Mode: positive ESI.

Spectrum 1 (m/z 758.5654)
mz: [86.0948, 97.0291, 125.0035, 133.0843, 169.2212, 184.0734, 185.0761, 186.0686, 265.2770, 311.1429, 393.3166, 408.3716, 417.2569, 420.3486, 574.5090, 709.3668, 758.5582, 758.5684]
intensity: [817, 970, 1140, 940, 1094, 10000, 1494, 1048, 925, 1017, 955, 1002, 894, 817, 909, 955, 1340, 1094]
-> Likely formula C42H80NO8P ([M+H]+, ion C42H81NO8P+). Likely class: Glycerophospholipids. Retention time: 9.3 min.
Assigned peaks: 758.5684: C42H81NO8P+ (precursor) | 420.3486: C26H46NO3+ | 393.3166: C28H41O+ | 184.0734: C5H15NO4P+ | 97.0291: C5H5O2+

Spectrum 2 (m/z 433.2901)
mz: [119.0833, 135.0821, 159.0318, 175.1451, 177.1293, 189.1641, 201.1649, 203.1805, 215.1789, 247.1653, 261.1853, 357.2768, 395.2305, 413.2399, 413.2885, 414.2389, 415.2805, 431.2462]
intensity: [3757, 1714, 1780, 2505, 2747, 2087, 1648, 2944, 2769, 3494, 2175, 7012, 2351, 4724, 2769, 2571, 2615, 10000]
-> Precursor loses H2O to 415.2805. Retention time: 6.4 min.

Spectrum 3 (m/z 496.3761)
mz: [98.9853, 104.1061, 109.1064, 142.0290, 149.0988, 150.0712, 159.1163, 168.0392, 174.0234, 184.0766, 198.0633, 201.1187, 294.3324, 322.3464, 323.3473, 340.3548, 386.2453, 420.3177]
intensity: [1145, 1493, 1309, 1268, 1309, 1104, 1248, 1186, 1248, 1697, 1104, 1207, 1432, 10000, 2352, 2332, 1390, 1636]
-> Best ion formula, uncertain: C25H55NO6P+. Retention time: 8.4 min.

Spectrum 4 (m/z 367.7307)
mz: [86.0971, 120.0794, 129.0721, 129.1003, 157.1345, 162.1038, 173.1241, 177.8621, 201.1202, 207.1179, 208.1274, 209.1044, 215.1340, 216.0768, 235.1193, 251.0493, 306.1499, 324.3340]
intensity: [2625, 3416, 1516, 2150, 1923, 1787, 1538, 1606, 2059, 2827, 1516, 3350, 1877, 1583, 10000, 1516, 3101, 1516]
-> Small ions: 157.1345 C8H17N2O+, 86.0971 C5H12N+. Retention time: 3.8 min.

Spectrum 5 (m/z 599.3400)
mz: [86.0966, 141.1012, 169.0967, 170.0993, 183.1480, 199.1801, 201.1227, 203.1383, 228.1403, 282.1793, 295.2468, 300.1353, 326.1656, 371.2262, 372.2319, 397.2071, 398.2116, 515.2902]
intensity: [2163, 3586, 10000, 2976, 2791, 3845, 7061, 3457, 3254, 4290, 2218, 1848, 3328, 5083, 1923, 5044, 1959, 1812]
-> Small ions: 86.0966 C5H12N+. Retention time: 3.7 min.

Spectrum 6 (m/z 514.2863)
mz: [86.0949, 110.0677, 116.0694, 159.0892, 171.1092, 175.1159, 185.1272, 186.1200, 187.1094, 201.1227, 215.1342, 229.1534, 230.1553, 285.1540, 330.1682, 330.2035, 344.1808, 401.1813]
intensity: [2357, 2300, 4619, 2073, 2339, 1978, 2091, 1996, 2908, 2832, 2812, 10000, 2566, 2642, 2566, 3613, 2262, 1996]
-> Best ion formula, uncertain: C23H40N5O8+. Retention time: 3.4 min.
Assigned peaks: 401.1813: C20H25N4O5+ | 344.1808: C15H26N3O6+ | 330.2035: C15H28N3O5+ | 330.1682: C16H26O7+• | 201.1227: C9H17N2O3+ | 187.1094: C11H13N3+•

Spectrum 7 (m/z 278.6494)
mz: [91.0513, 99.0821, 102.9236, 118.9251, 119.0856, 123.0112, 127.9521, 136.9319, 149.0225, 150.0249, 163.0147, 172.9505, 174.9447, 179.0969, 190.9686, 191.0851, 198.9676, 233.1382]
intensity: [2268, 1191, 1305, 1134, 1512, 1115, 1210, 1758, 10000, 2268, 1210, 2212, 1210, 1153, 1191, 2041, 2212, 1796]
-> No annotation. Retention time: 7.4 min.

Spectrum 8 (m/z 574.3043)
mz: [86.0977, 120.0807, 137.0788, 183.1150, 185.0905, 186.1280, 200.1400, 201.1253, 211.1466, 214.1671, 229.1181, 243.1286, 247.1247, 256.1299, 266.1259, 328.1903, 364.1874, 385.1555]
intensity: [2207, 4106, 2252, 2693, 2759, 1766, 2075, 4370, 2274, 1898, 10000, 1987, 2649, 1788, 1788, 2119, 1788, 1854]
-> Small ions: 120.0807 C8H10N+. Retention time: 3.7 min.

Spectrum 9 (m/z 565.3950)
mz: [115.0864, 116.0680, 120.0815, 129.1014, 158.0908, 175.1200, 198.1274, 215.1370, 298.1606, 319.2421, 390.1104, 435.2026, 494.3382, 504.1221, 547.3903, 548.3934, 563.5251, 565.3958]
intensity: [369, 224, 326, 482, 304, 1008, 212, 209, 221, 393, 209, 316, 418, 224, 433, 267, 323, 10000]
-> Small ions: 120.0815 C8H10N+, 115.0864 C5H11N2O+. Retention time: 4.7 min.

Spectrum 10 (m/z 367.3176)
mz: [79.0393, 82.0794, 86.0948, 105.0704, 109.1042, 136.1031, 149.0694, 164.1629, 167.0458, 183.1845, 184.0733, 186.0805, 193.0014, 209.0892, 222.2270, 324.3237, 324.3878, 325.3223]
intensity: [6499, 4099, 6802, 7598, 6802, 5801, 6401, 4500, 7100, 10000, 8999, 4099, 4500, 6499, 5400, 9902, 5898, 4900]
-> Small ions: 105.0704 C8H9+, 79.0393 C2H7O3+. Retention time: 9.7 min.

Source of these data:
Organism: Mus musculus
MS platform: maXis
Preparation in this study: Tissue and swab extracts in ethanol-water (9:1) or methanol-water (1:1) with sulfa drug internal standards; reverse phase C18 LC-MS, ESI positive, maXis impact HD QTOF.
Extract: ethanol-water (9:1)
Sex: female
Method: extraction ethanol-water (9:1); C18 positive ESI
Genotype: specific pathogen free
Health: healthy
Dataset: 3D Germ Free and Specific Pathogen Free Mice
